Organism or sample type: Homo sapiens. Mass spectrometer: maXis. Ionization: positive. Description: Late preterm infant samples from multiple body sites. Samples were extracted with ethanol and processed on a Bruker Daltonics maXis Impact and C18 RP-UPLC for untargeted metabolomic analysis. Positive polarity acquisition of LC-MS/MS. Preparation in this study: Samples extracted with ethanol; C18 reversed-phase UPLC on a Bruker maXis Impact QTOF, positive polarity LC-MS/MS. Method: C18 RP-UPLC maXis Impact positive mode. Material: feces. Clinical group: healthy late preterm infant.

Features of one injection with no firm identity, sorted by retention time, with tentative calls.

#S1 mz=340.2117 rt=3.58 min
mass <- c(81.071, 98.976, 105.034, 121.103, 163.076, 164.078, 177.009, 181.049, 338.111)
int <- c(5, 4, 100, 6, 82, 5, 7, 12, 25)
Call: By mass alone: 81.071 C6H9+. Tentative formulas, best first: C18H30NO5+ (63% of fragment height). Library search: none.

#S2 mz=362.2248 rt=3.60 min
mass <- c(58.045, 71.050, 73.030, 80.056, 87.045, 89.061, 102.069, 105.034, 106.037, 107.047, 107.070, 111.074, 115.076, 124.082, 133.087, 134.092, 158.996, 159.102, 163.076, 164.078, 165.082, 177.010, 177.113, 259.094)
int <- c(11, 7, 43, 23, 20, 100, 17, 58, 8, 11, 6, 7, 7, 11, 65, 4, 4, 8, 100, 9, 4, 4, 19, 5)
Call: By mass alone: 107.070 C4H11O3+, 89.061 C4H9O2+, 87.045 C4H7O2+. No confident formula. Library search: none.

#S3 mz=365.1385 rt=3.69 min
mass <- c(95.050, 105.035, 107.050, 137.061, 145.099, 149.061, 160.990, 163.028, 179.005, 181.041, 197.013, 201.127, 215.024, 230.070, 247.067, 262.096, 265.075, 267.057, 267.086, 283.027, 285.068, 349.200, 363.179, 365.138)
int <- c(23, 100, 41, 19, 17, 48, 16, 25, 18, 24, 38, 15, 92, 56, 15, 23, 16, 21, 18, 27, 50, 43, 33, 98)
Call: Tentative composition C20H22NaO5+. This scan alone may not settle the call.

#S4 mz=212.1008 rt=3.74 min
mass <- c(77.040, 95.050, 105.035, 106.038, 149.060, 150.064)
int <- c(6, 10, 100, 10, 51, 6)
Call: [M+H]+ of C11H14O4, probably 2-(2-Hydroxyethoxy)ethyl benzoate, O=C(OCCOCCO)c1ccccc1. The selected precursor is its M+1 isotope peak. (p = 0.71)

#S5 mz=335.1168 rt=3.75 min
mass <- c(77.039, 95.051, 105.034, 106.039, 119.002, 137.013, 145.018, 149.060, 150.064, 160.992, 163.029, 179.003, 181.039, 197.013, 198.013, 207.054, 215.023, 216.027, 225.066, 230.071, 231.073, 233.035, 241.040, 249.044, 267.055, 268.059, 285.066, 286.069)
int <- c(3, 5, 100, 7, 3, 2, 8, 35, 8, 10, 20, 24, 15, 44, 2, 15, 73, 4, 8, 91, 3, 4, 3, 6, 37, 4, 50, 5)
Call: Reads as metal adduct ion. (p = 0.66)

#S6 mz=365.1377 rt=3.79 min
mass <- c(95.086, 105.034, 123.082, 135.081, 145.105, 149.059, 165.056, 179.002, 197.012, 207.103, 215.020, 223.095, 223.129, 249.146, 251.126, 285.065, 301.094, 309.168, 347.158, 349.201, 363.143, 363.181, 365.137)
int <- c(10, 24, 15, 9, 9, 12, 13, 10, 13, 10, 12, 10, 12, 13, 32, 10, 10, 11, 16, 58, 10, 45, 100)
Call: Tentative composition C20H22NaO5+. This scan alone may not settle the call.

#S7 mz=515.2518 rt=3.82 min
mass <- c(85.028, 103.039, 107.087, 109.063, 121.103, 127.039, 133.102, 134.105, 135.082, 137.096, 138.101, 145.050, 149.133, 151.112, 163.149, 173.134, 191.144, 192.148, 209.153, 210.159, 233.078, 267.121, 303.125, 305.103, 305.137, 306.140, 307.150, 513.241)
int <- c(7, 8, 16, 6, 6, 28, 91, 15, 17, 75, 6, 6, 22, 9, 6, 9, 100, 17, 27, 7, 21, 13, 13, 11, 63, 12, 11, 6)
annotation <- c("C4H5O2+", "C4H7O3+", "C8H11+", NA, NA, "C6H7O3+", "C10H13+", NA, "C9H11O+", "C9H13O+", NA, "C6H9O4+", "C11H17+", "C10H15O+", "C12H19+", "C13H17+", "C13H19O+", NA, "C13H21O2+", NA, NA, "C14H19O5+", NA, NA, "C17H21O5+", NA, NA, NA)
Call: Ion C25H39O11+, likely [M+H]+ of C25H38O11; structure open. (p = 0.86).
Structure candidates for C25H38O11 [M+H]+, most likely first: CC1=CC(=O)CC(C)(C)C1C=CC(C)OC1OC(CO)C(O)C(OC(=O)CC(C)(O)CC(=O)O)C1O (in silico) 0.12; CC1=CC(=O)CC(C)(C)C1C=CC(C)OC1OC(COC(=O)CC(C)(O)CC(=O)O)C(O)C(O)C1O (in silico) 0.04; none of these 0.84

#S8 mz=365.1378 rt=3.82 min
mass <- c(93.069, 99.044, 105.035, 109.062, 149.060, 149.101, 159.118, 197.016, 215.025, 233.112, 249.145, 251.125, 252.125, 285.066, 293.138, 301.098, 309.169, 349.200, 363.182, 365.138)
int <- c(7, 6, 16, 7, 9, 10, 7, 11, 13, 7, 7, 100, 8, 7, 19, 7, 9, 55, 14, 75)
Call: Tentative composition C20H22NaO5+. This scan alone may not settle the call.

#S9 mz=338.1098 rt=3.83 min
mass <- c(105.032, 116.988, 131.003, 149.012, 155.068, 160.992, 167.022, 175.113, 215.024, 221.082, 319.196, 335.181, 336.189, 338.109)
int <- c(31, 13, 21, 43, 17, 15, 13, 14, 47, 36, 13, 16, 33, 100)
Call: Tentative composition C18H18NaO5+. The selected precursor is its M+1 isotope peak.

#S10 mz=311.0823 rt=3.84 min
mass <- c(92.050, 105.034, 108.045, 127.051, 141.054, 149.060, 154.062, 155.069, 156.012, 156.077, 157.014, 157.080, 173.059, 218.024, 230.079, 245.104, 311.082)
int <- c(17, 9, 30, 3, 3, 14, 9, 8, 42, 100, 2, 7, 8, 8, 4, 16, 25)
annotation <- c("C6H6N+", "C7H5O+", "C6H6NO+", NA, NA, "C9H9O2+", "C6H8N3O2+", NA, "C6H6NO2S+", "C6H10N3O2+", NA, NA, NA, "C6H8N3O4S+ (loss of C6H7N)", NA, "C12H13N4O2+ (loss of H2O2S)", "precursor")
Call: [M+H]+ of C12H14N4O4S, probably Sulfadimethoxine, COc1cc(NS(=O)(=O)c2ccc(N)cc2)nc(OC)n1. (p = 0.78).
Structure candidates for C12H14N4O4S [M+H]+, most likely first: Sulfadimethoxine, COc1cc(NS(=O)(=O)c2ccc(N)cc2)nc(OC)n1 0.78; sulphamoprine, COc1cc(OC)nc(NS(=O)(=O)c2ccc(N)cc2)n1 0.09; Sulfadoxine, COc1ncnc(NS(=O)(=O)c2ccc(N)cc2)c1OC 0.05; none of these 0.08

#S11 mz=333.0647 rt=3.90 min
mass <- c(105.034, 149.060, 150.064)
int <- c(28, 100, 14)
annotation <- c("C7H5O+", "C9H9O2+", NA)
Call: [M+Na]+ of C12H14N4O4S, probably Sulfadimethoxine, COc1cc(NS(=O)(=O)c2ccc(N)cc2)nc(OC)n1. Class: Benzene and substituted derivatives. This ion alone may not settle the call. (p = 0.74)

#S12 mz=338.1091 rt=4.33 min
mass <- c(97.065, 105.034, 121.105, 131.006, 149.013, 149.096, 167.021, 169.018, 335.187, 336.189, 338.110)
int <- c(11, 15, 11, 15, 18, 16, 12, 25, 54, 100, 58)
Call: Tentative composition C18H18NaO5+. The selected precursor is its M+1 isotope peak.

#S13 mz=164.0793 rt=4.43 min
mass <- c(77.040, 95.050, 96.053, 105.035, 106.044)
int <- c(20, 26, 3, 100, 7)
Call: Tentative composition C10H11O2+. The selected precursor is its M+1 isotope peak.

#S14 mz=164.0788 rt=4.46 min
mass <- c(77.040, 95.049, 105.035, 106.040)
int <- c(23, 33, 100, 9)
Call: Ion formula C10H11O2+; adduct and structure open. The selected precursor is its M+1 isotope peak. (p = 0.95)

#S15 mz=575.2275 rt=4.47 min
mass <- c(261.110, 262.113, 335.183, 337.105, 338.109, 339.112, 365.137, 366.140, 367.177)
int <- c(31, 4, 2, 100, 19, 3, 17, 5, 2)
annotation <- c("C13H18NaO4+", NA, NA, NA, NA, NA, NA, NA, NA)
Call: Tentative composition C31H36NaO9+. (p = 0.60)

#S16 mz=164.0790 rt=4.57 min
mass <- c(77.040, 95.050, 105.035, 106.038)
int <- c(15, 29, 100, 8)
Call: Ion C10H11O2+, likely [M+H]+ of C10H10O2; structure open. The selected precursor is its M+1 isotope peak. (p = 0.91)

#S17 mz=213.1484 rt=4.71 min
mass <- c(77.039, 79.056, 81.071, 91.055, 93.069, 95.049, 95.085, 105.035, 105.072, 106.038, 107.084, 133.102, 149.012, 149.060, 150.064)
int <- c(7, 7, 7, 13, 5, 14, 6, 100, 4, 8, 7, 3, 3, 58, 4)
annotation <- c("C6H5+", "C6H7+", "C6H9+", "C7H7+", "C7H9+", "C6H7O+", "C7H11+", "C7H5O+", NA, NA, NA, NA, NA, NA, NA)
Call: Ion formula C12H21O3+; adduct and structure open. This scan alone may not settle the call. (p = 0.96)

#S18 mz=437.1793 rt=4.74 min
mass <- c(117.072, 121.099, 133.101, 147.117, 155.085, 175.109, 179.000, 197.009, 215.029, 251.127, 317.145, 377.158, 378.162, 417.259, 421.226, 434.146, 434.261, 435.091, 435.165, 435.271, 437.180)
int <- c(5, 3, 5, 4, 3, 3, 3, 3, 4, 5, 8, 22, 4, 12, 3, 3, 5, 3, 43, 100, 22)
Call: Tentative composition C20H30NaO9+.

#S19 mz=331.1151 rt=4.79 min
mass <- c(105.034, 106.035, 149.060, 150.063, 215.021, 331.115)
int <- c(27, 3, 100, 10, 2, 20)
annotation <- c("C7H5O+", NA, "C9H9O2+", NA, NA, "precursor")
Call: Ion C16H20NaO6+, likely [M+Na]+ of C16H20O6; structure open. (p = 0.84).
Structure candidates for C16H20O6 [M+Na]+, most likely first: 2-[2-(2-prop-2-enoyloxyethoxy)ethoxy]ethyl benzoate, C=CC(=O)OCCOCCOCCOC(=O)c1ccccc1 0.09; CCOC(=O)CC1(C2(c3ccccc3)OCCO2)OCCO1 0.08; none of these 0.83
